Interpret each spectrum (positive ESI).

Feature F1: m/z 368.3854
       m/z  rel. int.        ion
  111.1152         18   C8H15+
  200.8979          9
  237.1707          4
  256.2747         14
  325.1851          6
  349.1227          9
  350.3757         11 C24H48N+ (loss of H2O)
  351.0195          7
  368.3879        100 C24H50NO+ (precursor)
Ion formula probably C24H50NO+. This scan alone may not settle the call. (p = 0.70). Observed at 9.6 min.

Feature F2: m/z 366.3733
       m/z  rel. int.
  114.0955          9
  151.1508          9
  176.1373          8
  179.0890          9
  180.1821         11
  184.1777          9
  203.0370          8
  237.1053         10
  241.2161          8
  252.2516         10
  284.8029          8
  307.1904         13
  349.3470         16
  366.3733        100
Ion formula probably C24H48NO+. This scan alone may not settle the call. Observed at 9.0 min.

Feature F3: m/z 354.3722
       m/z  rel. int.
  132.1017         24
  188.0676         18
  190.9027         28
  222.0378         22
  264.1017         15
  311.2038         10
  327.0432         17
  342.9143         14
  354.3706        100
Ion formula probably C23H48NO+. This scan alone may not settle the call. Observed at 9.5 min.

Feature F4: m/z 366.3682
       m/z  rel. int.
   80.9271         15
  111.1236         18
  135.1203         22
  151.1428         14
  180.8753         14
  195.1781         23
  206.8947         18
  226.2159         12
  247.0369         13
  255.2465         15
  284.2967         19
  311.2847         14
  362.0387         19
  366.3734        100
Ion formula probably C24H48NO+. This scan alone may not settle the call. Much of the strong signal is not assigned to this ion. Observed at 9.0 min.

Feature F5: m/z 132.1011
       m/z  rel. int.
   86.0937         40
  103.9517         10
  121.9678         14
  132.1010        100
Composition C6H14NO2+; not identified further. This scan alone may not settle the call. Observed at 9.6 min.

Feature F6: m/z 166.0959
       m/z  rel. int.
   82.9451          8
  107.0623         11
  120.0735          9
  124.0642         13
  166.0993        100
Ion formula probably C8H12N3O+. This scan alone may not settle the call. Observed at 9.0 min.

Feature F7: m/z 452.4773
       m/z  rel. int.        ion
   81.0727          3
  191.8992          6
  228.2326         16 C14H30NO+
  256.2606         10 C16H34NO+
  281.0469          2
  285.8076          3
  452.4834        100 C30H62NO+ (precursor)
Ion formula probably C30H62NO+. This scan alone may not settle the call. (p = 0.72). Observed at 9.2 min.
Chance of each structure for C30H61NO [M+H]+: N-tetradecylhexadecanamide, CCCCCCCCCCCCCCCC(=O)NCCCCCCCCCCCCCC: 29% | other: 71%

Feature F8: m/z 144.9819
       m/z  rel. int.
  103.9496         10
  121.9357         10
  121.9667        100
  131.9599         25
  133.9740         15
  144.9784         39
Ion formula probably C5H2N2NaS+. This scan alone may not settle the call. Much of the strong signal is not assigned to this ion. Observed at 8.8 min.

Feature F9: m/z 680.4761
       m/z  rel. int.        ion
  327.0741         33 C18H16O4P+
  383.1468         27
  439.2015         91 C26H32O4P+
  440.2104         32
  441.2121         23
  495.2660         90 C30H40O4P+
  551.3237        100 C34H48O4P+
  552.3301         30
  607.3810         49
  608.3894         17 C37H55NO4P+ (loss of C5H12)
  663.3678         22
  663.4499         97 C42H64O4P+ (loss of NH3)
  664.4664         58
  665.4621         22
Likely Tris(2,4-di-tert-butylphenyl)phosphate, CC(C)(C)c1ccc(OP(=O)(Oc2ccc(C(C)(C)C)cc2C(C)(C)C)Oc2ccc(C(C)(C)C)cc2C(C)(C)C)c(C(C)(C)C)c1 (C42H63O4P, [M+NH4]+). Class: Organic phosphoric acids and derivatives. (p = 0.80). Observed at 9.1 min.
Chance of each structure for C42H63O4P [M+NH4]+: Tris(2,4-di-tert-butylphenyl)phosphate, CC(C)(C)c1ccc(OP(=O)(Oc2ccc(C(C)(C)C)cc2C(C)(C)C)Oc2ccc(C(C)(C)C)cc2C(C)(C)C)c(C(C)(C)C)c1: 80% | other: 20%

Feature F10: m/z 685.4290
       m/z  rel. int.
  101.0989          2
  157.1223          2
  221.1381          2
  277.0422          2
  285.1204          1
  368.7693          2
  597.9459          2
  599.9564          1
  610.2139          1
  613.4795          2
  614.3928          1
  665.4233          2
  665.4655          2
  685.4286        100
Ion formula probably C42H63NaO4P+. This ion alone may not settle the call. Observed at 9.1 min.

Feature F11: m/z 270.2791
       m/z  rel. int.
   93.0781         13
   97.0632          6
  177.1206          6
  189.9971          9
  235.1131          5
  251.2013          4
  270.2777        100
Ion formula probably C17H36NO+. This scan alone may not settle the call. Observed at 9.4 min.

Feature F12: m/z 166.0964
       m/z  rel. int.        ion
   93.0702          8 C7H9+ (loss of CH3N3O)
  102.0508         10
  120.0793         11
  124.0866         13 C6H10N3+ (loss of C2H2O)
  125.0722          7 C6H9N2O+ (loss of C2H3N)
  166.0952        100
Composition C8H12N3O+; not identified further. Class: Organonitrogen compounds. This scan alone may not settle the call. (p = 0.91). Observed at 9.6 min.

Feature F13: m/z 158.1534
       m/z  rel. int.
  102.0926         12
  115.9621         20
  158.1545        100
Ion formula probably C9H20NO+. This scan alone may not settle the call. Observed at 9.3 min.

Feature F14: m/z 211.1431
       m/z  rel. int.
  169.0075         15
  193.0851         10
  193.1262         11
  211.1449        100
Composition C11H19N2O2+; not identified further. This scan alone may not settle the call. Observed at 9.2 min.

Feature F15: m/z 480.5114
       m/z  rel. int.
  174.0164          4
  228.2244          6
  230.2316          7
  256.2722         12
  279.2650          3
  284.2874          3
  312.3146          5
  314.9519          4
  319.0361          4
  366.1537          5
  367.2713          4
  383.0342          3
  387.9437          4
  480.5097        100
Ion formula probably C32H66NO+. This scan alone may not settle the call. Observed at 8.9 min.

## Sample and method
Source: Staphylococcus epidermidis
MS platform: maXis
This injection: medium: Tryptic Soy Broth; extract: methanol; material: bacterial culture supernatant extract; setting: healthy human skin isolate
Study: Staphylococcus healthy skin isolates
